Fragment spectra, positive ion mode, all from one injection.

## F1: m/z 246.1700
m/z 93.0698, Int. 8 (C7H9+); m/z 95.0492, Int. 13 (C6H7O+); m/z 95.0857, Int. 9 (C7H11+); m/z 109.0648, Int. 8 (C7H9O+); m/z 119.0857, Int. 12 (C9H11+); m/z 121.1014, Int. 9 (C9H13+); m/z 123.0805, Int. 30 (C8H11O+); m/z 124.0872, Int. 100; m/z 133.1016, Int. 35 (C10H13+); m/z 135.0807, Int. 11 (C9H11O+); m/z 147.1173, Int. 10 (C11H15+ loss of CH9NO4); m/z 149.0964, Int. 8 (C10H13O+ loss of C2H11NO3); m/z 151.1120, Int. 10 (C10H15O+ loss of C2H9NO3); m/z 153.0910, Int. 28 (C9H13O2+ loss of C3H11NO2); m/z 159.0807, Int. 11; m/z 183.1017, Int. 11 (C10H15O3+ loss of C2H9NO); m/z 187.1120, Int. 8; m/z 193.1228, Int. 15 (C12H17O2+ loss of 2 H2O + NH3); m/z 199.1123, Int. 24; m/z 211.1333, Int. 14 (C12H19O3+ loss of H2O + NH3); m/z 224.9271, Int. 17; m/z 229.1223, Int. 10
Ion formula probably C12H24NO4+. tR 2.5 min.

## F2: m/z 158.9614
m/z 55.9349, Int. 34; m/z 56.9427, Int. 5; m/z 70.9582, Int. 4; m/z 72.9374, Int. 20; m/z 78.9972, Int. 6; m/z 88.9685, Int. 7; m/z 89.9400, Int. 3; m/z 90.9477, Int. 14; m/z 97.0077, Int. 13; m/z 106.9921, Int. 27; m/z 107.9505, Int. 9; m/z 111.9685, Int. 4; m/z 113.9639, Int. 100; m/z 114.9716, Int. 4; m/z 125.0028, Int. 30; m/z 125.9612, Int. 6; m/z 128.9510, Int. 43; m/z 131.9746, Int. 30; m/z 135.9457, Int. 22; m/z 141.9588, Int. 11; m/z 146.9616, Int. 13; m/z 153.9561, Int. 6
Likely inorganic or metal-containing ion. tR 1.6 min.

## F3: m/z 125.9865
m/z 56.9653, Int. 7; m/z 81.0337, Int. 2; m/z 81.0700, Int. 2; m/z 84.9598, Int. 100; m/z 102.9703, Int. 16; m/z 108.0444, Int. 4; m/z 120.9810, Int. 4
Reads as calcium adduct ion (CaC3H4NO2+). tR 2.4 min.

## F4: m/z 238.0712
m/z 53.8965, Int. 5; m/z 59.0496, Int. 6 (C3H7O+); m/z 73.0287, Int. 10 (C3H5O2+); m/z 84.0445, Int. 19 (C4H6NO+); m/z 87.0440, Int. 8 (C4H7O2+); m/z 89.0598, Int. 38; m/z 105.0337, Int. 9 (C7H5O+); m/z 105.1407, Int. 5; m/z 114.0552, Int. 53 (C5H8NO2+); m/z 133.0862, Int. 12; m/z 139.1217, Int. 5; m/z 142.0501, Int. 100 (C6H8NO3+ loss of C5H4O2); m/z 143.0537, Int. 7; m/z 144.9332, Int. 6; m/z 163.0749, Int. 11 (C10H11O2+ loss of CHNO3); m/z 164.0704, Int. 21 (C9H10NO2+ loss of C2H2O3); m/z 170.0451, Int. 7 (C7H8NO4+ loss of C4H4O); m/z 192.0661, Int. 18 (C10H10NO3+ loss of CH2O2); m/z 195.1234, Int. 8; m/z 238.0704, Int. 10 (precursor)
Tentatively O=C(CN1C(=O)CCC1C(=O)O)c1ccco1 (C11H11NO5, [M+H]+). Class: Carboxylic acids and derivatives. tR 1.1 min.
Chance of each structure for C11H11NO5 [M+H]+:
O=C(CN1C(=O)CCC1C(=O)O)c1ccco1 (0.66)
other (0.34)

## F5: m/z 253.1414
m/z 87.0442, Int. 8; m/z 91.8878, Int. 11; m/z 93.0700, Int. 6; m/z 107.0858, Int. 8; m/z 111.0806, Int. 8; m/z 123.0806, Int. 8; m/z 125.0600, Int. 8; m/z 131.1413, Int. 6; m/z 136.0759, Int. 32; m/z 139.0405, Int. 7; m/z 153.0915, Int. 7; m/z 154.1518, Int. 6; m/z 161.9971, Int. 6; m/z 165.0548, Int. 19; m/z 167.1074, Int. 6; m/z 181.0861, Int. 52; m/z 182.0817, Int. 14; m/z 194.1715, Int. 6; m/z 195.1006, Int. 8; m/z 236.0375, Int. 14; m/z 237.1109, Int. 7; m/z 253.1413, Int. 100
Ion formula probably C12H22NaO4+. This ion alone may not settle the call. tR 2.6 min.

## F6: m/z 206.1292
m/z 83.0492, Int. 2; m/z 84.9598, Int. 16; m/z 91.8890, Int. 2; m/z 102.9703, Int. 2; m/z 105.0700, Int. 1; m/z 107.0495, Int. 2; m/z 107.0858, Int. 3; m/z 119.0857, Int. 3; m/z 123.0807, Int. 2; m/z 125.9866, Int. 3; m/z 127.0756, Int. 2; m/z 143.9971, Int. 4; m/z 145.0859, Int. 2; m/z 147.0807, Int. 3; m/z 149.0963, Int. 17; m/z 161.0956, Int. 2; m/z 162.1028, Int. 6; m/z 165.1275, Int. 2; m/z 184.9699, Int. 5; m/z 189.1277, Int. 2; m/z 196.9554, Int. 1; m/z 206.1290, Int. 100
Ion formula probably C11H16N3O+. A better scan would help confirm this. tR 2.5 min.

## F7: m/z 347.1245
m/z 74.0603, Int. 22 (C3H8NO+); m/z 82.9451, Int. 8; m/z 84.0810, Int. 9 (C5H10N+); m/z 86.0965, Int. 100 (C5H12N+); m/z 116.0708, Int. 10 (C5H10NO2+); m/z 132.1022, Int. 12; m/z 138.0553, Int. 13 (C7H8NO2+); m/z 142.1228, Int. 24; m/z 164.0704, Int. 9 (C9H10NO2+); m/z 164.9206, Int. 9; m/z 166.0502, Int. 10 (C8H8NO3+); m/z 169.0859, Int. 12 (C9H13O3+); m/z 187.1445, Int. 42; m/z 209.1176, Int. 16; m/z 210.0922, Int. 8 (C14H12NO+); m/z 215.1391, Int. 29; m/z 226.0864, Int. 13 (C14H12NO2+); m/z 233.1495, Int. 22; m/z 241.0971, Int. 20 (C14H13N2O2+); m/z 287.1025, Int. 18 (C15H15N2O4+ loss of C2H4O2); m/z 301.1185, Int. 14 (C16H17N2O4+ loss of CH2O2); m/z 347.1240, Int. 61 (precursor)
Likely formula C17H18N2O6 ([M+H]+, ion C17H19N2O6+). A better scan would help confirm this. tR 2.6 min.

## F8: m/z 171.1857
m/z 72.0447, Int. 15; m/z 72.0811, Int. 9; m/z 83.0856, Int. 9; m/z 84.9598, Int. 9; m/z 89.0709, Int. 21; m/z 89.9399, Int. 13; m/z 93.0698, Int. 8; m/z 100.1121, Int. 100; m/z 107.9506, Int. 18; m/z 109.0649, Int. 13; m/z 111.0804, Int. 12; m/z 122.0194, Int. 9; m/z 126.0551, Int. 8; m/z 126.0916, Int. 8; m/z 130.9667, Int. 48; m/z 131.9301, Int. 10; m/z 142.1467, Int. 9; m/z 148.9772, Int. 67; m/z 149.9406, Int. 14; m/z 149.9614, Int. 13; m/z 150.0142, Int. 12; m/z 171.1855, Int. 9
Composition C10H23N2+; not identified further. A better scan would help confirm this. Some main peaks are unassigned, so the spectrum may be mixed. tR 1.1 min.

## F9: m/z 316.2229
m/z 52.9772, Int. 5; m/z 70.0655, Int. 7 (C4H8N+); m/z 72.0810, Int. 100 (C4H10N+); m/z 86.0966, Int. 20 (C5H12N+); m/z 87.0442, Int. 7 (C4H7O2+); m/z 116.0710, Int. 17 (C5H10NO2+); m/z 171.1493, Int. 72 (C9H19N2O+); m/z 172.1526, Int. 11; m/z 173.1289, Int. 7 (C8H17N2O2+); m/z 189.1356, Int. 7; m/z 199.1452, Int. 23 (C10H19N2O2+); m/z 200.1484, Int. 7
Likely CC(C)C(N)C(=O)NC(C(=O)NC(C(=O)O)C(C)C)C(C)C or a close isomer (C15H29N3O4, [M+H]+). Class: Polypeptides. tR 1.8 min.
Chance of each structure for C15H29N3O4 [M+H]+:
CC(C)C(N)C(=O)NC(C(=O)NC(C(=O)O)C(C)C)C(C)C (0.71)
other (0.29)

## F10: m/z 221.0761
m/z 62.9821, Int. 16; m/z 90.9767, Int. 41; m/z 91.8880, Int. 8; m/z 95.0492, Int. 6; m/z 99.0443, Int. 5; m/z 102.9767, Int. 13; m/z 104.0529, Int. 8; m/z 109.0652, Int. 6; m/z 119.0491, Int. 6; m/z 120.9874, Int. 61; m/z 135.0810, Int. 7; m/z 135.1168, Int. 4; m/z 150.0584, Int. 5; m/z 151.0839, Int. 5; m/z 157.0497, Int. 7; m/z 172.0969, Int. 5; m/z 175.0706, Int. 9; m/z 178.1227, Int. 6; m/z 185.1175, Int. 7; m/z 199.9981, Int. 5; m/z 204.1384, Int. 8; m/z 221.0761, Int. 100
Precursor loses CH2O2 to 175.0706. By mass alone: 135.0810 C9H11O+, 109.0652 C7H9O+, 95.0492 C6H7O+. Ranked ion formulas (unconfirmed): C9H18O2PS+ (53% of fragment height). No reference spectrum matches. tR 2.6 min.

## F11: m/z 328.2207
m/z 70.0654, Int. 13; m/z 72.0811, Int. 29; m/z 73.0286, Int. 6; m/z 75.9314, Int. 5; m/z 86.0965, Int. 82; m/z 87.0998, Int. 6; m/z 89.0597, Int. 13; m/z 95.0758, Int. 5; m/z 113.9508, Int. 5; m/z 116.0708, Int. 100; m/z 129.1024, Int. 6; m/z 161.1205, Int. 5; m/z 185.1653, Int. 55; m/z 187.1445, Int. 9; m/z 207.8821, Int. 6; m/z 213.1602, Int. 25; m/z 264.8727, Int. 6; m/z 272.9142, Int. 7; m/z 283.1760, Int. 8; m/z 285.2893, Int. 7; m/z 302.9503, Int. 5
By mass alone: 129.1024 C6H13N2O+, 116.0708 C5H10NO2+, 89.0597 C4H9O2+, 86.0965 C5H12N+, 73.0286 C3H5O2+, 72.0811 C4H10N+, 70.0654 C4H8N+. No confident formula. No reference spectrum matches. tR 2.0 min.

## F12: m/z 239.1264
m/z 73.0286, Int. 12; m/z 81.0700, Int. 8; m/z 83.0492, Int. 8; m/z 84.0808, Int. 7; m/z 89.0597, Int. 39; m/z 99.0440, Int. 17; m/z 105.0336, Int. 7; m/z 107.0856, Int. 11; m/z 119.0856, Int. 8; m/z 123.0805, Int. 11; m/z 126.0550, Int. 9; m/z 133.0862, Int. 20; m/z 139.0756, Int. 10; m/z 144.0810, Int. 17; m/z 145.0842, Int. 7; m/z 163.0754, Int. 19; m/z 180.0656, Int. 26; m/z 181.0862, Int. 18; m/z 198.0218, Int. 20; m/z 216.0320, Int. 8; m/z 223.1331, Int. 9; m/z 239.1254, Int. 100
By mass alone: 144.0810 C10H10N+, 139.0756 C8H11O2+, 133.0862 C6H13O3+, 123.0805 C8H11O+, 119.0856 C9H11+, 107.0856 C8H11+, 99.0440 C5H7O2+, 89.0597 C4H9O2+, 84.0808 C5H10N+, 83.0492 C5H7O+, 81.0700 C6H9+, 73.0286 C3H5O2+. No confident formula. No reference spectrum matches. tR 2.5 min.

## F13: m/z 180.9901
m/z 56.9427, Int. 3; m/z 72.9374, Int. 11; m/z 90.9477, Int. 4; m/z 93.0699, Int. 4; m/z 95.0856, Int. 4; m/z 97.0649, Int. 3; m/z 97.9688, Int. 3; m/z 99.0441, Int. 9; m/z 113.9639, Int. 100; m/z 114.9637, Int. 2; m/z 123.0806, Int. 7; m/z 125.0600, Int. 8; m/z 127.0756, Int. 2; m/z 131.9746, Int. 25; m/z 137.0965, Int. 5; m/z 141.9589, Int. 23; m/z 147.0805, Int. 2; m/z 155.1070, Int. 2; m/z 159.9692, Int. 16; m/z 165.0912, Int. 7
No confident formula. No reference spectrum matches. tR 1.8 min.

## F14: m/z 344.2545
m/z 69.0701, Int. 2; m/z 70.0654, Int. 5 (C4H8N+); m/z 72.0810, Int. 26 (C4H10N+); m/z 74.0603, Int. 2; m/z 84.0809, Int. 2; m/z 86.0965, Int. 100 (C5H12N+); m/z 87.0998, Int. 4; m/z 89.0597, Int. 3; m/z 116.0706, Int. 3; m/z 142.1230, Int. 3; m/z 180.1019, Int. 2; m/z 185.1651, Int. 45 (C10H21N2O+); m/z 186.1685, Int. 6; m/z 187.1445, Int. 6 (C9H19N2O2+); m/z 199.1809, Int. 14 (C11H23N2O+); m/z 213.1601, Int. 15 (C11H21N2O2+); m/z 214.1636, Int. 3; m/z 215.1391, Int. 4 (C10H19N2O3+); m/z 227.1757, Int. 6 (C12H23N2O2+); m/z 233.1492, Int. 3; m/z 245.1860, Int. 3; m/z 283.1538, Int. 2
[M+H]+ of C17H33N3O4; a weak lead is Val-Leu-Ile, CCC(C)C(NC(=O)C(CC(C)C)NC(=O)C(N)C(C)C)C(=O)O or something close to it. Class: Polypeptides. tR 2.6 min.
Chance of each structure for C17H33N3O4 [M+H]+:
Val-Ile-Ile, CCC(C)C(NC(=O)C(NC(=O)C(N)C(C)C)C(C)CC)C(=O)O (0.06)
Val-Ile-Leu, CCC(C)C(NC(=O)C(N)C(C)C)C(=O)NC(CC(C)C)C(=O)O (0.04)
Val-Leu-Ile, CCC(C)C(NC(=O)C(CC(C)C)NC(=O)C(N)C(C)C)C(=O)O (0.03)
other (0.87)

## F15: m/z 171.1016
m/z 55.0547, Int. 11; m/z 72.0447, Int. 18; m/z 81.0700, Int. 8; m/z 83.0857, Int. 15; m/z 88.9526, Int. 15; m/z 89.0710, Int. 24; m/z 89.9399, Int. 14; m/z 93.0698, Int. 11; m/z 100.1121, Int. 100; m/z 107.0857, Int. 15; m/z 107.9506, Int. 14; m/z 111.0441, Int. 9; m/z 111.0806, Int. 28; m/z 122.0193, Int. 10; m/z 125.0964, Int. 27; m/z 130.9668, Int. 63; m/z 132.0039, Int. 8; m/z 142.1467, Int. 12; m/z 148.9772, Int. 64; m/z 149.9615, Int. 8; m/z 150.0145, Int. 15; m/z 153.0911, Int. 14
Likely formula C9H14O3 ([M+H]+, ion C9H15O3+). Some main peaks are unassigned, so the spectrum may be mixed. tR 2.1 min.

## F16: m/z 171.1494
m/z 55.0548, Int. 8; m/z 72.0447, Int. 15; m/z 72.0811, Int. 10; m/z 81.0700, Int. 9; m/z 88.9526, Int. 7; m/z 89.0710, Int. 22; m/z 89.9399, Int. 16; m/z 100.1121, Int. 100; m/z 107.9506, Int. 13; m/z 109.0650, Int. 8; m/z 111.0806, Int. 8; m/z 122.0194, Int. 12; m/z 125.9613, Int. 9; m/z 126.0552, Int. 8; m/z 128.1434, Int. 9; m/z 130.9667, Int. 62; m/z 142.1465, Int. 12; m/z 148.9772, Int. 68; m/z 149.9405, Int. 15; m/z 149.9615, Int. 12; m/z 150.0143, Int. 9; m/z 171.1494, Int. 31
Likely formula C9H18N2O ([M+H]+, ion C9H19N2O+). Some main peaks are unassigned, so the spectrum may be mixed. tR 0.7 min.

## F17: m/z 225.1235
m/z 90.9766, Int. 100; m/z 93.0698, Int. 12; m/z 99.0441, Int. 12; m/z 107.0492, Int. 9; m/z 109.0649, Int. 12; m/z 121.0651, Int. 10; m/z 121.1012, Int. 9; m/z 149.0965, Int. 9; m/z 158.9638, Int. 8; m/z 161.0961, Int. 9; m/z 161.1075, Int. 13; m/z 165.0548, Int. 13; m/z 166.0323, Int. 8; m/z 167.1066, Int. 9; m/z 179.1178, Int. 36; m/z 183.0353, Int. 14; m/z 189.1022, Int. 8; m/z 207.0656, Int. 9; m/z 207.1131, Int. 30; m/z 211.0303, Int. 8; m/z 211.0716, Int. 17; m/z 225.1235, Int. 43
Ion formula probably C11H17N2O3+. tR 2.2 min.

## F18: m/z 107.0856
m/z 65.0389, Int. 5 (C5H5+ loss of C3H6); m/z 67.0546, Int. 4; m/z 67.9351, Int. 2; m/z 78.9973, Int. 7; m/z 79.0178, Int. 2; m/z 79.0544, Int. 100 (C6H7+ loss of C2H4); m/z 80.0496, Int. 7; m/z 80.0578, Int. 6; m/z 81.0337, Int. 6; m/z 81.0450, Int. 2; m/z 86.0065, Int. 7; m/z 91.0542, Int. 72 (C7H7+ loss of CH4); m/z 92.0576, Int. 6; m/z 95.0492, Int. 8; m/z 95.9096, Int. 2; m/z 97.0075, Int. 20; m/z 105.0700, Int. 33; m/z 107.0856, Int. 67 (precursor)
Composition C8H11+; not identified further. A better scan would help confirm this. tR 0.9 min.

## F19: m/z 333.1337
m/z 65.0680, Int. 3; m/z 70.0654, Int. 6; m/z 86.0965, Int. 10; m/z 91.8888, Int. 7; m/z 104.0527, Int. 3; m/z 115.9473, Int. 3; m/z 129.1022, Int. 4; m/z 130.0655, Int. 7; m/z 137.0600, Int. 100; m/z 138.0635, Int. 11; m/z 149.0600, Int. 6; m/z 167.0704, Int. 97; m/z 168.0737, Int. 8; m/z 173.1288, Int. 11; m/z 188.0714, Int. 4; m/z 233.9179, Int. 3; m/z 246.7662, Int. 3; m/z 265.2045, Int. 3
Possibly a dimer of the ion at 167.0704. Ranked ion formulas (unconfirmed): C10H27N2O6P2+ (72% of fragment height). If right, neutral C10H26N2O6P2, [M+H]+. Under C10H27N2O6P2+: fragments: 173.1288 C8H17N2O2+, 167.0704 C9H11O3+, 149.0600 C9H9O2+, 137.0600 C8H9O2+, 130.0655 C9H8N+, 86.0965 C5H12N+, 70.0654 C4H8N+. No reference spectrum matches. tR 2.1 min.

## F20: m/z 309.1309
m/z 61.0935, Int. 1; m/z 70.0654, Int. 1; m/z 71.0859, Int. 1; m/z 84.0811, Int. 1; m/z 86.0965, Int. 1; m/z 91.0137, Int. 1; m/z 103.9963, Int. 1; m/z 132.0556, Int. 1; m/z 141.0661, Int. 1; m/z 189.0527, Int. 1; m/z 206.7572, Int. 1; m/z 219.0633, Int. 2 (C10H12NaO4+ loss of C4H10O2); m/z 225.0628, Int. 1; m/z 234.0862, Int. 27 (C11H15NaO4+•); m/z 235.0894, Int. 3; m/z 278.1123, Int. 2; m/z 279.1198, Int. 2 (C13H20NaO5+ loss of CH2O); m/z 309.1309, Int. 100 (precursor)
Likely formula C14H22O6 ([M+Na]+, ion C14H22NaO6+). Class: Benzene and substituted derivatives. A better scan would help confirm this. tR 2.6 min.
Chance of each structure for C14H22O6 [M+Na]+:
COc1cc(CCCO)cc(OC)c1OC(CO)CO (0.27)
other (0.73)

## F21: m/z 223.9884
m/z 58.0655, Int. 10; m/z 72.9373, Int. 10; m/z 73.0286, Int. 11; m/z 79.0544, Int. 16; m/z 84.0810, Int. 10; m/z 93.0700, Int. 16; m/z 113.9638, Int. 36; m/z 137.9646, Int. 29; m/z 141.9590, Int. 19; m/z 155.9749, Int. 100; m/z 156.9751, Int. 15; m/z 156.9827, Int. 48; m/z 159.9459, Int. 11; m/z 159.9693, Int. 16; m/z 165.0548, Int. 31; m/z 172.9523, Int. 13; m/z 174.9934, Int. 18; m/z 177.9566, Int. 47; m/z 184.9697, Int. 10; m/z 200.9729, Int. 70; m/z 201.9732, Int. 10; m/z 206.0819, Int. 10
Likely inorganic or metal-containing ion. tR 0.8 min.

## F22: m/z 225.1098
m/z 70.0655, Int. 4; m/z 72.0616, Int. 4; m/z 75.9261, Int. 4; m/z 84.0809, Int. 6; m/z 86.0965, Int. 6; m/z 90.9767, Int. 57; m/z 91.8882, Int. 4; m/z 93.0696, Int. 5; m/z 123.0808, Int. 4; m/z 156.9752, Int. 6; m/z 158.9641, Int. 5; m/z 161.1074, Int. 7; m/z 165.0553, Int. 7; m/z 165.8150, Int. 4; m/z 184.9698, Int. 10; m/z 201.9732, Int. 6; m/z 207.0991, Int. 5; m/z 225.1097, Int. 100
By mass alone: 161.1074 C10H13N2+, 86.0965 C5H12N+, 84.0809 C5H10N+, 70.0655 C4H8N+. No confident formula. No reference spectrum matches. tR 1.5 min.
